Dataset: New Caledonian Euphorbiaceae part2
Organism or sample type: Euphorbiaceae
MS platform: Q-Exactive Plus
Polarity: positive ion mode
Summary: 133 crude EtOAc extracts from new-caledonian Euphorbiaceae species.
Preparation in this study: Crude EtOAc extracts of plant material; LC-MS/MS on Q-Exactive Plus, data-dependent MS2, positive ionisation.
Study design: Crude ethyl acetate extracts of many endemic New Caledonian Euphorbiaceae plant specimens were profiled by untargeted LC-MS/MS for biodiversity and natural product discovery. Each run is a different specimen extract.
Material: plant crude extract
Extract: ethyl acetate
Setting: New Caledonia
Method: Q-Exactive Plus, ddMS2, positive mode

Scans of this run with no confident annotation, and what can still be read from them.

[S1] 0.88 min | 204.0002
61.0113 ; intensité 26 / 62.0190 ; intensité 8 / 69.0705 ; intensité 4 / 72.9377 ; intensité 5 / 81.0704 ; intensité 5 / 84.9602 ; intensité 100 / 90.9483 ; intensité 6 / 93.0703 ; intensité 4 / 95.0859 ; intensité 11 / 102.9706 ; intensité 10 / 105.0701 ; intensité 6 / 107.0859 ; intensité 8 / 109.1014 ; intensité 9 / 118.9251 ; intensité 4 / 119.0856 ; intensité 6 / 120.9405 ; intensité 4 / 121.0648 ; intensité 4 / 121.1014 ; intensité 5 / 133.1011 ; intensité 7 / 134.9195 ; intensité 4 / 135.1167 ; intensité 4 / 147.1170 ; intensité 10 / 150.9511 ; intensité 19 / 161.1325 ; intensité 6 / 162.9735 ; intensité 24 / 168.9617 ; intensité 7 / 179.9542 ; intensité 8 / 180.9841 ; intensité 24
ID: Likely calcium adduct ion: CaC5H10NO3S+. Estimated probability 0.53.

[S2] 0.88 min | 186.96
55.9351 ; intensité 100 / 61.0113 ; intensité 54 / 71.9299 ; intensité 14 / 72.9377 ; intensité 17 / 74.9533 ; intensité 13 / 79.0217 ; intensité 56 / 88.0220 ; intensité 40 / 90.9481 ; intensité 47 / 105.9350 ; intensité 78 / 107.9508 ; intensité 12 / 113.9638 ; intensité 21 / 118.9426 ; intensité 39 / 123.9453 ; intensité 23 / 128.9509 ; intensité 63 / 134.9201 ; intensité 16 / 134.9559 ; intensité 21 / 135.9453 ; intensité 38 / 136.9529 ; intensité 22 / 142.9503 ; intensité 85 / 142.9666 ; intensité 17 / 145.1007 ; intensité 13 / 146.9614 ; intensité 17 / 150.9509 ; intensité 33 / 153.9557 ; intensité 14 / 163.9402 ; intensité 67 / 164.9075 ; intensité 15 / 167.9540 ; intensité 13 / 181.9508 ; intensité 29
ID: Likely inorganic or metal-containing ion. Estimated probability 0.80.

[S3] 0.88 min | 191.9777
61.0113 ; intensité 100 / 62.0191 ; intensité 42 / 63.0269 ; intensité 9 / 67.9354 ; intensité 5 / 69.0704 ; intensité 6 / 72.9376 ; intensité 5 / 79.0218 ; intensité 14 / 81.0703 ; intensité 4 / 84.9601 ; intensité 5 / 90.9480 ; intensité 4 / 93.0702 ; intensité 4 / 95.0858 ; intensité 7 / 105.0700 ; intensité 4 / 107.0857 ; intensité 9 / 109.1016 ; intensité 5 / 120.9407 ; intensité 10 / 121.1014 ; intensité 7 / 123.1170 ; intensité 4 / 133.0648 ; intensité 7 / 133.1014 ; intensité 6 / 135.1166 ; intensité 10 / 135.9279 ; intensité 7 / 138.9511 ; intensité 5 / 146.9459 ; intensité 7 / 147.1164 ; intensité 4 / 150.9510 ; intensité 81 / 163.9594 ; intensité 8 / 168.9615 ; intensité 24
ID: Likely inorganic or metal-containing ion. Estimated probability 0.80.

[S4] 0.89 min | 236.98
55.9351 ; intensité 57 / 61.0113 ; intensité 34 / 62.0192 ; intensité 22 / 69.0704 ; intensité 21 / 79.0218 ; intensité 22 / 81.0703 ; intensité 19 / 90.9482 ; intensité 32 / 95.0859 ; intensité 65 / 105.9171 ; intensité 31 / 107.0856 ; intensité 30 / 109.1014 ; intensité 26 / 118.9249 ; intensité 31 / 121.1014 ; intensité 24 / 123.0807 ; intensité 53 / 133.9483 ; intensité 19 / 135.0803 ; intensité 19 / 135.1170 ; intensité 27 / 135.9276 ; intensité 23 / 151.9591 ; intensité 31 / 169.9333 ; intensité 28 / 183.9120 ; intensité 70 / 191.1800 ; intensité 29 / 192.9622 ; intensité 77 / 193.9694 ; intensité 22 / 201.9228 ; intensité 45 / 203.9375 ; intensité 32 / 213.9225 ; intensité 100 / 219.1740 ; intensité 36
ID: Likely inorganic or metal-containing ion. Estimated probability 0.80.

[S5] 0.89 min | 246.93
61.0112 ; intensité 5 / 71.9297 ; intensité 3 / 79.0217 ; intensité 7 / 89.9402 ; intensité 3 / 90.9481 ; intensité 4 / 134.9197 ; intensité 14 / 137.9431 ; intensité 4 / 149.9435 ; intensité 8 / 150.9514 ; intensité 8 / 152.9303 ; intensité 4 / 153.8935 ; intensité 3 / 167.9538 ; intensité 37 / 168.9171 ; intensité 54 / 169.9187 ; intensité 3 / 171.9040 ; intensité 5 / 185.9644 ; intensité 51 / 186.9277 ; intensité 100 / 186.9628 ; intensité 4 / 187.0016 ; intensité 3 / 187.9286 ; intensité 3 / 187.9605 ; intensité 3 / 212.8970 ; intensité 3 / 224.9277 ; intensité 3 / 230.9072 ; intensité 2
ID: Likely inorganic or metal-containing ion. Estimated probability 0.80.

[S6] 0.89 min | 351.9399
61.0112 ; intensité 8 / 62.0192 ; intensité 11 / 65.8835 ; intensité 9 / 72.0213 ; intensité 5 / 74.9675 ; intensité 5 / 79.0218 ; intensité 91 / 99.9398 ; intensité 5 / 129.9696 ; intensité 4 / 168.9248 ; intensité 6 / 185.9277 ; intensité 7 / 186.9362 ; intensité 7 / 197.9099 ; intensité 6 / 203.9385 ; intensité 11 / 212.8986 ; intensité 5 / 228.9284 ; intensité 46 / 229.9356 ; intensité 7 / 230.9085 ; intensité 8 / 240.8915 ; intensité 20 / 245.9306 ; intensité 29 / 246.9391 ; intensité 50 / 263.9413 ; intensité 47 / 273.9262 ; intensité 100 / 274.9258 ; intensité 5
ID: Likely inorganic or metal-containing ion. Estimated probability 0.80.

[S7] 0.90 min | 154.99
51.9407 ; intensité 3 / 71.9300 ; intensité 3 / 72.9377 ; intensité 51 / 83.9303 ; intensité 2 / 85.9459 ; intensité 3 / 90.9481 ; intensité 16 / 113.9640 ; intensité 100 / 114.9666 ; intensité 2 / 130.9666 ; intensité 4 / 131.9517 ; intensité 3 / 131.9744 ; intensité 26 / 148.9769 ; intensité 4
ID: Likely inorganic or metal-containing ion. Estimated probability 0.80.

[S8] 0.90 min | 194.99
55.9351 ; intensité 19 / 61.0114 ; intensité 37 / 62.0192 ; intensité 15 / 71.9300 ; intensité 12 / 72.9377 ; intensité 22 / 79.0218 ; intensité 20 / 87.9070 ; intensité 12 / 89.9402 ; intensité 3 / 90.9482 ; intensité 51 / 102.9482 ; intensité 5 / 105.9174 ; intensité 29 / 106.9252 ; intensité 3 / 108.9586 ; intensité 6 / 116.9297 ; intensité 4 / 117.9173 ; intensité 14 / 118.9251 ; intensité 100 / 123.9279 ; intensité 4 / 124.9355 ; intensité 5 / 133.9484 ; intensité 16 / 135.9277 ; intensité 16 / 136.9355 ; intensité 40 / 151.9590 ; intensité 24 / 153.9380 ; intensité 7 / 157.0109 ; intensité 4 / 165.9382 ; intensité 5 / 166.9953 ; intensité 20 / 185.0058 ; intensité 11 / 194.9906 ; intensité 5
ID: Likely inorganic or metal-containing ion. Estimated probability 0.80.

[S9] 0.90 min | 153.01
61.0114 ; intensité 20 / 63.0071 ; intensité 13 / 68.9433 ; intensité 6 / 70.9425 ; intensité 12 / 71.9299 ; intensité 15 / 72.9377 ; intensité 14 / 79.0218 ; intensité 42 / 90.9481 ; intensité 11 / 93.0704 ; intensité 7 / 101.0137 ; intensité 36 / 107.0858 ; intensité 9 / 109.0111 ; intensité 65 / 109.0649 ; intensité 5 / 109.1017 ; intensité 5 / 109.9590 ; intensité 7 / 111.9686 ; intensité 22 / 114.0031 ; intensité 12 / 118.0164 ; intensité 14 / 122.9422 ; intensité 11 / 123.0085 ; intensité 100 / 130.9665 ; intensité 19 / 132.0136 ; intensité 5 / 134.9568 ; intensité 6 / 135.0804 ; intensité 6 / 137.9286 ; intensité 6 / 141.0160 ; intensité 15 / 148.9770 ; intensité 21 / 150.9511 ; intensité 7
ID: No confident formula. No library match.

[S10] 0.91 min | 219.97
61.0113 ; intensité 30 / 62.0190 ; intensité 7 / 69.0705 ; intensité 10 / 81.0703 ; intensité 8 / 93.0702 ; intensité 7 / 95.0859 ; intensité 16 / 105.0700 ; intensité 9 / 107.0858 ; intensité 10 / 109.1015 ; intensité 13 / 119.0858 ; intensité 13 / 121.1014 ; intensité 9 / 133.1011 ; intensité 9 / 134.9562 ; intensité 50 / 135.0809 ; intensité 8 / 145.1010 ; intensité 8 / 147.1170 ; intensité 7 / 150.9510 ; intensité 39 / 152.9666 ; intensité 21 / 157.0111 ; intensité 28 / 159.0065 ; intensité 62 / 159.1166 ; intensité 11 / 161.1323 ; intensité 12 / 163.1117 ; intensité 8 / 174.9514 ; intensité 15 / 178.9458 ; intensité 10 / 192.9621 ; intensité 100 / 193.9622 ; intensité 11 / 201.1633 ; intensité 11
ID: Likely inorganic or metal-containing ion. A better scan would help confirm this. Estimated probability 0.78.

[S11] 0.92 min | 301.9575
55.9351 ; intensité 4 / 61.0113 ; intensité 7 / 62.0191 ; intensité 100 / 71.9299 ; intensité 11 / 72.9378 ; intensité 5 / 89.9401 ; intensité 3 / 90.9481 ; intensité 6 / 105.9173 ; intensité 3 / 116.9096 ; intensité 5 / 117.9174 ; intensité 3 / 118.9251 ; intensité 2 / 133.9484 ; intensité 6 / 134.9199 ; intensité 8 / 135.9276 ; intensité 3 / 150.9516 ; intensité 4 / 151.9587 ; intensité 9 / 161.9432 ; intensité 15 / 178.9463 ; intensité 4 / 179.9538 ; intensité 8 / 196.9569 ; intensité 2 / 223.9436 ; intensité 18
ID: Likely inorganic or metal-containing ion. Estimated probability 0.80.

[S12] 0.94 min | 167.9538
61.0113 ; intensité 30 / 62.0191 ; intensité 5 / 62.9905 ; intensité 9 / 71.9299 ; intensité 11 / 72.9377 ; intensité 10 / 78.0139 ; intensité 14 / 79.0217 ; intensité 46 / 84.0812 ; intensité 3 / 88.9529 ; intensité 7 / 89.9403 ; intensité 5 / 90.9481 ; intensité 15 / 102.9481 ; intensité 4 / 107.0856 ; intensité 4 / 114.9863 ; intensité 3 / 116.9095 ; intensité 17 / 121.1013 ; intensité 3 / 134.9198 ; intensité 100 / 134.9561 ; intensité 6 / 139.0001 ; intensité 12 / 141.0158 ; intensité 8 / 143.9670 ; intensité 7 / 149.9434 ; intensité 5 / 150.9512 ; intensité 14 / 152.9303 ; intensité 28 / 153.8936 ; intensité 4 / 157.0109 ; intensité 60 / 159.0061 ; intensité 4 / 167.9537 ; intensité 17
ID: Likely iron adduct ion: FeC2H8O3S+. Estimated probability 0.97.

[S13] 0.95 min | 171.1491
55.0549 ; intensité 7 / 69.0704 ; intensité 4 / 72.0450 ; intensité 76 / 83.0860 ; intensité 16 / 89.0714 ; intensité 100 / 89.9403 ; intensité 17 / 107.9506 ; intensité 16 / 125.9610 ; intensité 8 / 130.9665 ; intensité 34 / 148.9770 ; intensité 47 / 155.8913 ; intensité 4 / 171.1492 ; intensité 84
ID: By mass alone: 89.0714 C3H9N2O+, 83.0860 C6H11+, 72.0450 C3H6NO+. No confident formula. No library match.

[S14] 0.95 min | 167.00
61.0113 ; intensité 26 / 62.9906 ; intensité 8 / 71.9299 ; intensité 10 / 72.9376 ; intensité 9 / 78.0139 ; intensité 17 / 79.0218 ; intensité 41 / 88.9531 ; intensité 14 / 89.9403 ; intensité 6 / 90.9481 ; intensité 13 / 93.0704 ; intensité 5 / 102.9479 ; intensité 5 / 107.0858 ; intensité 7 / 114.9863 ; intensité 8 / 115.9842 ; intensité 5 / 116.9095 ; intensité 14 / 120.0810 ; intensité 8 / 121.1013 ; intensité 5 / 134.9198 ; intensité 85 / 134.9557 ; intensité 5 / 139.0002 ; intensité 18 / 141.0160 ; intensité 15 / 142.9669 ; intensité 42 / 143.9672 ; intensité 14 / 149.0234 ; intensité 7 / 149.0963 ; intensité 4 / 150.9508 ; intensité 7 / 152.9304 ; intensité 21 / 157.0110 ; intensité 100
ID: No confident formula. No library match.

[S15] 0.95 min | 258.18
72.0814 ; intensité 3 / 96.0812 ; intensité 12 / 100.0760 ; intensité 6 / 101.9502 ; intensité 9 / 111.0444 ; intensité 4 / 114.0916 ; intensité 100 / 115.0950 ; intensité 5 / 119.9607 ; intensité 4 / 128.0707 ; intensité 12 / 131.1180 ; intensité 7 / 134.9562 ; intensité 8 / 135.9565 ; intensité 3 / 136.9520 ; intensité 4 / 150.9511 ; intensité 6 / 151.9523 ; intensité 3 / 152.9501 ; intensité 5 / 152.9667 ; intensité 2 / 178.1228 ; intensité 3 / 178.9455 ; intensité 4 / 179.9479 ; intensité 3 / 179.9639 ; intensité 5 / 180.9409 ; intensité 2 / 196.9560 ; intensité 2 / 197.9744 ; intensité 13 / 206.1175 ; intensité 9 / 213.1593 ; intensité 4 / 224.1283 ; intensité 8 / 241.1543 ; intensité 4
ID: By mass alone: 131.1180 C6H15N2O+, 128.0707 C6H10NO2+, 114.0916 C6H12NO+, 100.0760 C5H10NO+, 96.0812 C6H10N+. No confident formula. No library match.

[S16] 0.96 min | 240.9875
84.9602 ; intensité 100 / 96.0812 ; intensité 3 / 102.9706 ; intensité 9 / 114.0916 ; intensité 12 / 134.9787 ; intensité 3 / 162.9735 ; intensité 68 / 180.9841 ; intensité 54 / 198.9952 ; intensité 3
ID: Likely inorganic or metal-containing ion. Estimated probability 0.80.

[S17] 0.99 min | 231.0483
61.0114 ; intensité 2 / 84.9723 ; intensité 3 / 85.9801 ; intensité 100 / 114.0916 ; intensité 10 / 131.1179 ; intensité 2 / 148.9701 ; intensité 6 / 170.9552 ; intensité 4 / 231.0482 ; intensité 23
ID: Likely inorganic or metal-containing ion. A better scan would help confirm this. Estimated probability 0.78.

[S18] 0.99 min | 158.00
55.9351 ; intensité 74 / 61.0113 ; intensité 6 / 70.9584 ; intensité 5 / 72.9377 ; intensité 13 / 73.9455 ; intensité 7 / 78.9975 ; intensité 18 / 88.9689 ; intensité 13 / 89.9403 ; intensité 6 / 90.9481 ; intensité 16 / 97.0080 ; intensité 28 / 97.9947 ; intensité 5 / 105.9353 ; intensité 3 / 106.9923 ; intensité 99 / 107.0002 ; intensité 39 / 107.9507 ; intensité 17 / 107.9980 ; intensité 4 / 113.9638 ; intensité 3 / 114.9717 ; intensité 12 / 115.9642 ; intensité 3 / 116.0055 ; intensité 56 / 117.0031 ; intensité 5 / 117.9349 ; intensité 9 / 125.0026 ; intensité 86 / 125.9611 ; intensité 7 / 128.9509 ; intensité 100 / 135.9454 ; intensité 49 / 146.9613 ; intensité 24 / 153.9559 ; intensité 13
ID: Likely iron adduct ion: FeC3H11O2Na+. Estimated probability 0.96.

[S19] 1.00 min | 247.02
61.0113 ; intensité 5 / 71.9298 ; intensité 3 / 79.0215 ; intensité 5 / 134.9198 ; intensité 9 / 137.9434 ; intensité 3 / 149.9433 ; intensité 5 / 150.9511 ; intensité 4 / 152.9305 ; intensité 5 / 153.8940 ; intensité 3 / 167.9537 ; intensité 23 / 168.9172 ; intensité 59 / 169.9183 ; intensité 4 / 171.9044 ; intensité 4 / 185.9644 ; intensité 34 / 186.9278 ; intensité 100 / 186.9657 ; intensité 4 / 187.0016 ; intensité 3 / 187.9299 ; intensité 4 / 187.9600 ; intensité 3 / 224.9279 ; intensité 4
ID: Likely inorganic or metal-containing ion. Estimated probability 0.80.
